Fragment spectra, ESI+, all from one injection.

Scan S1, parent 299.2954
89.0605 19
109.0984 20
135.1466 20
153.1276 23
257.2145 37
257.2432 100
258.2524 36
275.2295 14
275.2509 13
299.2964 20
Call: Best ion formula, uncertain: C19H39O2+. Elutes at 540 s.

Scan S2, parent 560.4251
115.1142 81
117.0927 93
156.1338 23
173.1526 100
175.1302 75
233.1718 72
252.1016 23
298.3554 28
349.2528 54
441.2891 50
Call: Low-mass fragments fit 117.0927 C6H13O2+. Elutes at 524 s.

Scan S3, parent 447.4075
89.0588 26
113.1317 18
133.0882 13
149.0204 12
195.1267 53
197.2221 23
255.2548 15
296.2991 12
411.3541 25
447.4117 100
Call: Low-mass fragments fit 113.1317 C8H17+, 89.0588 C4H9O2+. Often a marker: 89.0588 (polyethylene glycol unit); isomers are possible. Elutes at 517 s.

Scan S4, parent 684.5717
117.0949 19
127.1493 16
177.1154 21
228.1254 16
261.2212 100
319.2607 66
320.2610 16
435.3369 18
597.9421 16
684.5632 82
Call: Low-mass fragments fit 127.1493 C9H19+. Elutes at 512 s.

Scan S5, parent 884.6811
160.9132 4
227.1976 100 C14H27O2+
228.1214 7 C11H18NO4+
228.2061 12
269.2094 4 C16H29O3+
272.2249 6 C15H30NO3+
313.7344 5
359.0379 5
881.6291 7
882.6000 4
Call: Best ion formula, uncertain: C50H94NO11+. Confidence 0.60. Elutes at 537 s.

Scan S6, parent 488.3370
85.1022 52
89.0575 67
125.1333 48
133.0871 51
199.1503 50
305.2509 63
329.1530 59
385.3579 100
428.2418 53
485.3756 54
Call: Low-mass fragments fit 125.1333 C9H17+, 85.1022 C6H13+. Elutes at 504 s.

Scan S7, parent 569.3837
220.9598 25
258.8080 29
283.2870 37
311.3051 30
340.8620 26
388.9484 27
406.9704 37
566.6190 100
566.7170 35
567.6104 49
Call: The ion is C33H54NaO6+. Another ion of the same compound would help confirm this. Some main peaks are unassigned, so the spectrum may be mixed. Elutes at 593 s.

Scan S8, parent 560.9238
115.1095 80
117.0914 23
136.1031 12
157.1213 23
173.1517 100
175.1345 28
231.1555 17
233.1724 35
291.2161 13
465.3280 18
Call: No confident match or formula. Elutes at 522 s.

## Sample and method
MS platform: maXis
Preparation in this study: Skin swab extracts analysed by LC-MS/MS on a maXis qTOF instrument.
Run type: pooled QC
Dataset: skin swabs
Repository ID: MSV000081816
